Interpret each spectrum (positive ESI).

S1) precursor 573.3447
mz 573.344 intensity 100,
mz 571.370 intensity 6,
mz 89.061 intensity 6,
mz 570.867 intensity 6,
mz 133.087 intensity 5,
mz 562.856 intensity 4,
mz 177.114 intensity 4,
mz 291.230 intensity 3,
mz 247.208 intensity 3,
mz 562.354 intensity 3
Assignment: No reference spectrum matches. No confident formula. Eluted at 6.2 min.

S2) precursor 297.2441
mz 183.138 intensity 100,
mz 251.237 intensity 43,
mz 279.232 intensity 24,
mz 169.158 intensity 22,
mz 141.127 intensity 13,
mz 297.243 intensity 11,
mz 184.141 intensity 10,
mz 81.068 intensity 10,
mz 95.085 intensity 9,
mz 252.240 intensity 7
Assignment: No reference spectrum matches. No confident formula. Small ions: 169.158 C11H21O+, 141.127 C9H17O+, 95.085 C7H11+. Eluted at 6.3 min.

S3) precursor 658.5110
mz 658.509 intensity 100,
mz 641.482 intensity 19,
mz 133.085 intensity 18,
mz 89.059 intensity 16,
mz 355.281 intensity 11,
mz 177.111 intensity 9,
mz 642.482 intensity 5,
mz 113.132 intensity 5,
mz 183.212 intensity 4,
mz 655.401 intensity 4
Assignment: Ion C33H72NO11+, likely [M+NH4]+ of C33H68O11; structure open. This scan alone may not settle the call. Eluted at 6.6 min.
Structure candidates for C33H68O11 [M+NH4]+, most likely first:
- C13-Alcohol-10-ethoxylate, CCCCCCCCCCCCCOCCOCCOCCOCCOCCOCCOCCOCCOCCOCCO (0.31)
- CCCCCCCOCCOCCOCCOCCOCCOCCOCCOCCOCCOCCOCCCCCC (0.03)
- other (0.66)

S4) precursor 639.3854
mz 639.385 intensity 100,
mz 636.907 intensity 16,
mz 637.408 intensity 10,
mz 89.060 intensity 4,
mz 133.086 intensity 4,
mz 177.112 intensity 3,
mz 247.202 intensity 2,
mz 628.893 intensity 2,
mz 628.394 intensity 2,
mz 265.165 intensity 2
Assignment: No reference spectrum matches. No confident formula. Small ions: 133.086 C6H13O3+, 89.060 C4H9O2+. Often a marker: 133.086 (polyethylene glycol unit), 89.060 (polyethylene glycol unit); isomers are possible. Eluted at 6.2 min.

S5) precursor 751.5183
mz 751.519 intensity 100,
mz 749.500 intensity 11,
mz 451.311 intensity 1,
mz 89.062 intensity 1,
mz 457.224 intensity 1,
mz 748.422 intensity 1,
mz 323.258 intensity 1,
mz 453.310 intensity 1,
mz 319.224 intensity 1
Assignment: Ion formula probably C37H76NaO13+. Another ion of the same compound would help confirm this. Eluted at 6.3 min.

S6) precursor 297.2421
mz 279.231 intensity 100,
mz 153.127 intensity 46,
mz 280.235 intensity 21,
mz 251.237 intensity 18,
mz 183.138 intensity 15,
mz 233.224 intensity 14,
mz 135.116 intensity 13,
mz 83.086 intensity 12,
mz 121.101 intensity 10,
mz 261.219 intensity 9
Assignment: Ion C18H33O3+, likely [M+H]+ of C18H32O3; structure open. Eluted at 6.3 min.

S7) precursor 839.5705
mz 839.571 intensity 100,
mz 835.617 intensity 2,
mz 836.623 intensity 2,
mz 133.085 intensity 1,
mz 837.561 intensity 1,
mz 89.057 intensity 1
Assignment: Ion formula probably C41H84NaO15+. Another ion of the same compound would help confirm this. Eluted at 6.4 min.

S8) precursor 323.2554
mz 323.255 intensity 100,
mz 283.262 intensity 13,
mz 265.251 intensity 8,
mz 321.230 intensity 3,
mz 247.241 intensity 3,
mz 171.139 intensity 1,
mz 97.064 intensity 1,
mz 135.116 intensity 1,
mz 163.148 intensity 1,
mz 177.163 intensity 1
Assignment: Ion formula probably C18H36NaO3+. Eluted at 6.4 min.

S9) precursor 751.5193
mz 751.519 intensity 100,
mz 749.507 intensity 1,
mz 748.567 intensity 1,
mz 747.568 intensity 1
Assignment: Ion formula probably C37H76NaO13+. Another ion of the same compound would help confirm this. Eluted at 6.4 min.

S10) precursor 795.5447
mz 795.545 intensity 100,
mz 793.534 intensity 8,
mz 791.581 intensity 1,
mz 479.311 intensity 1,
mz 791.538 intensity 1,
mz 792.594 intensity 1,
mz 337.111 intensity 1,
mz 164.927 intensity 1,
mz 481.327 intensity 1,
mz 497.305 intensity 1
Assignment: Ion formula probably C39H80NaO14+. Another ion of the same compound would help confirm this. Eluted at 6.3 min.

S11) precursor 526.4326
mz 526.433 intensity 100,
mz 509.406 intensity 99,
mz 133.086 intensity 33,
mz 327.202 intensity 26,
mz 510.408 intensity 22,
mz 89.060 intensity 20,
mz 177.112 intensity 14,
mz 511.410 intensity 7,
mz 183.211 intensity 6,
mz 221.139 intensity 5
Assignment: Ion C27H60NO8+, likely [M+NH4]+ of C27H56O8; structure open. Eluted at 6.7 min.

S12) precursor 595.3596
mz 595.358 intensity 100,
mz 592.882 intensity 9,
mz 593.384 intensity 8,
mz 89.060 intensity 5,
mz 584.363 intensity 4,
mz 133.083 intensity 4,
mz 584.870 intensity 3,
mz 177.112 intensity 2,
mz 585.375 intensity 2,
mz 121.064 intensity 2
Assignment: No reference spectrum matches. No confident formula. Small ions: 89.060 C4H9O2+. Often a marker: 89.060 (polyethylene glycol unit); isomers are possible. Eluted at 6.2 min.

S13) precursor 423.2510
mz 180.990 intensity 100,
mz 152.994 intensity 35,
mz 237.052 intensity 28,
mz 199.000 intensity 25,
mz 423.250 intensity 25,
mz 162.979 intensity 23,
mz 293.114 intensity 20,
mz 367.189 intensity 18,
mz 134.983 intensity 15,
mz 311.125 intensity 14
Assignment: [M+H]+ of C20H39O7P, probably dibutyl 2-dibutoxyphosphorylbutanedioate, CCCCOC(=O)CC(C(=O)OCCCC)P(=O)(OCCCC)OCCCC. Eluted at 6.6 min.
Structure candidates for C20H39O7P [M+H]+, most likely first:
- dibutyl 2-dibutoxyphosphorylbutanedioate, CCCCOC(=O)CC(C(=O)OCCCC)P(=O)(OCCCC)OCCCC (0.76)
- other (0.24)

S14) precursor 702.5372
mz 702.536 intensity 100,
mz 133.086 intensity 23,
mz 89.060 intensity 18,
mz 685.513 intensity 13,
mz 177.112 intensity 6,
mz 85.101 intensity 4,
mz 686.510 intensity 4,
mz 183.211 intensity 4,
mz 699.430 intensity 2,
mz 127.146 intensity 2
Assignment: Tentatively CCCCCCCCCCCCCOCCOCCOCCOCCOCCOCCOCCOCCOCCOCCOCCO or a related isomer (C35H72O12, [M+NH4]+). Class: Organooxygen compounds. Eluted at 6.6 min.
Structure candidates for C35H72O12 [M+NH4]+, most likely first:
- CCCCCCCCCCCCCOCCOCCOCCOCCOCCOCCOCCOCCOCCOCCOCCO (0.41)
- CC(C)CCCCCCCCCCOCCOCCOCCOCCOCCOCCOCCOCCOCCOCCOCCO (0.07)
- other (0.52)

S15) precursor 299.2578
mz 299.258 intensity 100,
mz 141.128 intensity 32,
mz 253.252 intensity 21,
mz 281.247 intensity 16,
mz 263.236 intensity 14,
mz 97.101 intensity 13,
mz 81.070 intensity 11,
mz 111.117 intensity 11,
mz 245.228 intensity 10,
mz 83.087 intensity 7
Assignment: Ion C18H35O3+, likely [M+H]+ of C18H34O3; structure open. Eluted at 6.5 min.
Structure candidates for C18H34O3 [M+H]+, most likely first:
- 10-Oxooctadecanoic acid, CCCCCCCCC(=O)CCCCCCCCC(=O)O (0.26)
- FA 18:1+1O, CCCCCCCCC1OC1CCCCCCCC(=O)O (0.05)
- other (0.69)

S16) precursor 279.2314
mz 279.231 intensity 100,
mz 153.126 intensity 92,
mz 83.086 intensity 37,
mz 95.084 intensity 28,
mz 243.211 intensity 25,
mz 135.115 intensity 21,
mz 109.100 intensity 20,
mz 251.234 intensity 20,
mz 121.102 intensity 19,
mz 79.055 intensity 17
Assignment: Ion formula probably C18H31O2+. Eluted at 6.3 min.

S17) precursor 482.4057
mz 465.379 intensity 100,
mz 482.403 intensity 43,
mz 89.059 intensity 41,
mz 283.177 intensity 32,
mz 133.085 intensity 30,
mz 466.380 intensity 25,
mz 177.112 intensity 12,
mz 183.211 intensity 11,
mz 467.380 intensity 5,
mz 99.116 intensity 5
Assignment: Ion C25H56NO7+, likely [M+NH4]+ of C25H52O7; structure open. Eluted at 6.6 min.
Structure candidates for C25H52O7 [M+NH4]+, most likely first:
- CCCCCCCCCCCCCOCCOCCOCCOCCOCCOCCO (0.33)
- CC(C)CCCCCCCCCCOCCOCCOCCOCCOCCOCCO (0.15)
- other (0.52)

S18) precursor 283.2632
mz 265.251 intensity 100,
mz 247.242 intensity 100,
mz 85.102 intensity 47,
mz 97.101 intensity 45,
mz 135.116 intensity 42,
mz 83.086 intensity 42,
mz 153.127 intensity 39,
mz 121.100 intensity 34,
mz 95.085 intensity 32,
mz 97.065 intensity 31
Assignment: Ion formula C18H35O2+; adduct and structure open. Eluted at 6.3 min.

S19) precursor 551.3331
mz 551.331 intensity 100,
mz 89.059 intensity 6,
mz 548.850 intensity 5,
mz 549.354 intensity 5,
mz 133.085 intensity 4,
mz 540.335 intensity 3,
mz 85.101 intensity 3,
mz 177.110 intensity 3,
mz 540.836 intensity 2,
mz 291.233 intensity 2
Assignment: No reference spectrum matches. No confident formula. Small ions: 89.059 C4H9O2+, 85.101 C6H13+. Often a marker: 89.059 (polyethylene glycol unit); isomers are possible. Eluted at 6.2 min.

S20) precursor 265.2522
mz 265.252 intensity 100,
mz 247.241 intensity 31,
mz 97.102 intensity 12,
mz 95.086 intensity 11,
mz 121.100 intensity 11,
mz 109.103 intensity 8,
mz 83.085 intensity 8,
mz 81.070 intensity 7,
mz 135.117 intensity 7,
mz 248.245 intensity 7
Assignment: Ion formula C18H33O+; adduct and structure open. This scan alone may not settle the call. Eluted at 6.4 min.

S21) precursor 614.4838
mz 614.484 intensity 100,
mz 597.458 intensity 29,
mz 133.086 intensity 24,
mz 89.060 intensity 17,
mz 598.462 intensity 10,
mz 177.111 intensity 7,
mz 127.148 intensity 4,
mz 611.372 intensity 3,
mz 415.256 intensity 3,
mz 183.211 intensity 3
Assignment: Tentatively CCCCCCCCCCCCCOCCOCCOCCOCCOCCOCCOCCOCCOCCO or a related isomer (C31H64O10, [M+NH4]+). Class: Organooxygen compounds. Eluted at 6.5 min.
Structure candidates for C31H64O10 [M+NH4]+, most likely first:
- CCCCCCCCCCCCCOCCOCCOCCOCCOCCOCCOCCOCCOCCO (0.37)
- CC(C)CCCCCCCCCCOCCOCCOCCOCCOCCOCCOCCOCCOCCO (0.06)
- CCCCCCCCCCC(C)COCCOCCOCCOCCOCCOCCOCCOCCOCCO (0.04)
- other (0.53)

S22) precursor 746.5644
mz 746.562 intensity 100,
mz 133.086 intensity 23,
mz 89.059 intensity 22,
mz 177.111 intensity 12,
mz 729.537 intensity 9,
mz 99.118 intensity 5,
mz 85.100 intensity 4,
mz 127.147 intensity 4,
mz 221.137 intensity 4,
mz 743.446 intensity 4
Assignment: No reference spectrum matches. No confident formula. Neutral losses: NH3 to 729.537. Small ions: 133.086 C6H13O3+, 89.059 C4H9O2+. Often a marker: 133.086 (polyethylene glycol unit), 89.059 (polyethylene glycol unit); isomers are possible. Eluted at 6.6 min.

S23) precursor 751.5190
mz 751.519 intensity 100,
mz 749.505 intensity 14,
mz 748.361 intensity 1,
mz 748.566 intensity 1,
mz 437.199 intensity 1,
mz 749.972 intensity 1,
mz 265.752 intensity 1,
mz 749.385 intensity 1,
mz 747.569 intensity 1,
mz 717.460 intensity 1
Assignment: Ion formula probably C37H76NaO13+. Another ion of the same compound would help confirm this. Eluted at 6.3 min.

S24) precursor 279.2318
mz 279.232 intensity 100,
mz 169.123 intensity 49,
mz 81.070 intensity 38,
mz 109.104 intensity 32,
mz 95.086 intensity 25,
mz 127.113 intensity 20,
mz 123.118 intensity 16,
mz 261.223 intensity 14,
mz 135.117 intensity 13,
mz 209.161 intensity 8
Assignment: Ion formula C18H31O2+; adduct and structure open. Eluted at 6.2 min.

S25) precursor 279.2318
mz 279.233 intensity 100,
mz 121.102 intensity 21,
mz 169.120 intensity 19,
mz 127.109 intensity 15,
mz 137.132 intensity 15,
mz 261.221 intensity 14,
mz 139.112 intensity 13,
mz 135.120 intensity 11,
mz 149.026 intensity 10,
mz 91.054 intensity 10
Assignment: Ion formula C18H31O2+; adduct and structure open. Eluted at 6.2 min.

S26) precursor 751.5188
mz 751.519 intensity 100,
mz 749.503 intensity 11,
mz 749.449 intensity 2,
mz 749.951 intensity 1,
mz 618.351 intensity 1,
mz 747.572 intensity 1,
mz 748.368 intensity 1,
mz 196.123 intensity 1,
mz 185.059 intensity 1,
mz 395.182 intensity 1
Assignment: Ion formula probably C37H76NaO13+. Another ion of the same compound would help confirm this. Eluted at 6.3 min.

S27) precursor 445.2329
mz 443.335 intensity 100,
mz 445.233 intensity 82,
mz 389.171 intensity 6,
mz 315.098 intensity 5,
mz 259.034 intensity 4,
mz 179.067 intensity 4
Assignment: Ion formula probably C20H39NaO7P+. Eluted at 6.6 min.

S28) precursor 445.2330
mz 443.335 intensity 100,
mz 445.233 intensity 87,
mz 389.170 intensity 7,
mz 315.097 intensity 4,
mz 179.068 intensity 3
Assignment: Ion formula probably C20H39NaO7P+. Eluted at 6.6 min.

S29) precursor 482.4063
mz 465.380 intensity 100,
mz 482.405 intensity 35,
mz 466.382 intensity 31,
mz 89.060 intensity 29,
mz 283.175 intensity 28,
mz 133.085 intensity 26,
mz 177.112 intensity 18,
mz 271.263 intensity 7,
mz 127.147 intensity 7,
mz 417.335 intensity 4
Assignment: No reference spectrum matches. No confident formula. Neutral losses: NH3 to 465.380. Small ions: 89.060 C4H9O2+. Often a marker: 89.060 (polyethylene glycol unit); isomers are possible. Eluted at 6.7 min.

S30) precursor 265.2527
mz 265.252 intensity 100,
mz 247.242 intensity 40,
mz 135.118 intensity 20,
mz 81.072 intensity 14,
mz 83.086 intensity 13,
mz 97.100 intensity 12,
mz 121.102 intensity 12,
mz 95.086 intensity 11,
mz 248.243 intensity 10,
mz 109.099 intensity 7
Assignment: Ion formula C18H33O+; adduct and structure open. This scan alone may not settle the call. Eluted at 6.3 min.

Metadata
Species: Homo sapiens
Mass spectrometer: maXis
Study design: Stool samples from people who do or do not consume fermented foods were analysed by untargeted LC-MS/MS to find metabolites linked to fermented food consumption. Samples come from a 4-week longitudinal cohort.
Material: feces
Dataset: Danone fermentation study
Tags: fecal, fermentation, fermented foods
